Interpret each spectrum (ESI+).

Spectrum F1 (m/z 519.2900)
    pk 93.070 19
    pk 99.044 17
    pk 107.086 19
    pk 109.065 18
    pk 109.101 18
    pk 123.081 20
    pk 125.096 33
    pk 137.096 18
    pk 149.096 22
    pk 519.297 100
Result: Low-mass fragments fit 149.096 C10H13O+, 137.096 C9H13O+, 109.101 C8H13+, 109.065 C7H9O+, 107.086 C8H11+, 99.044 C5H7O2+, 93.070 C7H9+. Formula candidates: C24H43N2O10+ (score 0.32, explains 100%). Retention time: 4.1 min.

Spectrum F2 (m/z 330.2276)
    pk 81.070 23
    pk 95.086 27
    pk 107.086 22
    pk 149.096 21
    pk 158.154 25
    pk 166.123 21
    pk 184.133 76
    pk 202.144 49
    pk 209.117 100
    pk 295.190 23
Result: Best ion formula, uncertain: C17H32NO5+. Another ion of the same compound would help confirm this. Retention time: 4.2 min.
Peak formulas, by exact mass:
81.070 = C6H9+
95.086 = C7H11+
107.086 = C8H11+
149.096 = C10H13O+
158.154 = C9H20NO+
166.123 = C10H16NO+
184.133 = C10H18NO2+
202.144 = C10H20NO3+
295.190 = C17H27O4+ (H2O + NH3 lost)

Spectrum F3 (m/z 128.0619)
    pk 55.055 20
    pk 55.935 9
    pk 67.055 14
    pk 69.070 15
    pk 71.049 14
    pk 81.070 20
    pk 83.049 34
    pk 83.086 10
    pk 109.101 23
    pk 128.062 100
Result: Low-mass fragments fit 67.055 C5H7+. Retention time: 4.2 min.

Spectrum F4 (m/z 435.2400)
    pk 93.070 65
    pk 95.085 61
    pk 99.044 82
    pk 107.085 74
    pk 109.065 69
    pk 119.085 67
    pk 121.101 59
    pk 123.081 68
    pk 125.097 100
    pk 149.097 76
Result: Low-mass fragments fit 119.085 C9H11+, 109.065 C7H9O+, 107.085 C8H11+, 99.044 C5H7O2+, 95.085 C7H11+, 93.070 C7H9+. Retention time: 4.2 min.

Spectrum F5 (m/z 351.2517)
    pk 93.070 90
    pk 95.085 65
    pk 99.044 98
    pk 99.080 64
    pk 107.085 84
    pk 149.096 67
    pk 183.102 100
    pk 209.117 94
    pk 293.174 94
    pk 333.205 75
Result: Best ion formula, uncertain: C21H35O4+. Retention time: 4.1 min.
Peak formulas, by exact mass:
93.070 = C7H9+
95.085 = C7H11+
99.044 = C5H7O2+
99.080 = C6H11O+
107.085 = C8H11+
149.096 = C10H13O+
183.102 = C10H15O3+
209.117 = C12H17O3+
293.174 = C17H25O4+ (C4H10 lost)

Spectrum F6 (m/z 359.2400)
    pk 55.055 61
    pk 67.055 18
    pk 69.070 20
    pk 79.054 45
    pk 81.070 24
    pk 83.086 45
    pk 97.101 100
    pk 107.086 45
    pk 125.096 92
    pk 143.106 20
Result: Low-mass fragments fit 143.106 C8H15O2+, 107.086 C8H11+, 97.101 C7H13+, 83.086 C6H11+, 81.070 C6H9+, 79.054 C6H7+, 69.070 C5H9+, 67.055 C5H7+. Retention time: 4.2 min.

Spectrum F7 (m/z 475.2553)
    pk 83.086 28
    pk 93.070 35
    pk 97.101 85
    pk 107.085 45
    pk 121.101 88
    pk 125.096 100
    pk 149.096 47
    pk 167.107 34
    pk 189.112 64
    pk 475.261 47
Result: Low-mass fragments fit 167.107 C10H15O2+, 149.096 C10H13O+, 107.085 C8H11+, 97.101 C7H13+, 93.070 C7H9+, 83.086 C6H11+. Retention time: 4.1 min.

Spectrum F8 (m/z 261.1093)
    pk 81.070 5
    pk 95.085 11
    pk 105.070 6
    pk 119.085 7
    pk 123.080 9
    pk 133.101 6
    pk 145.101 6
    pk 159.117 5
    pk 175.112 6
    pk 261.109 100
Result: Likely formula C13H18O4 ([M+Na]+, ion C13H18NaO4+). This scan alone may not settle the call. Retention time: 4.1 min.
Peak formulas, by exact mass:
81.070 = C6H9+
95.085 = C7H11+
105.070 = C8H9+
119.085 = C9H11+
133.101 = C10H13+
145.101 = C11H13+
159.117 = C12H15+
175.112 = C12H15O+ (CH3NaO3 lost)
261.109 = precursor

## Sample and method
Organism or sample type: Homo sapiens
Acquired on: Q Exactive
Study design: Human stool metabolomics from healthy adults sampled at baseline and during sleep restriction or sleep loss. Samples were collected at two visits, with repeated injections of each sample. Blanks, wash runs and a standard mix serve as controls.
Time: visit 2
Treatment: sleep restriction/sleep loss
Method: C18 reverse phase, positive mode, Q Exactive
Extract: ethanol-water (9:1)
Material: stool
Study: ONR Primary - Stool
Accession: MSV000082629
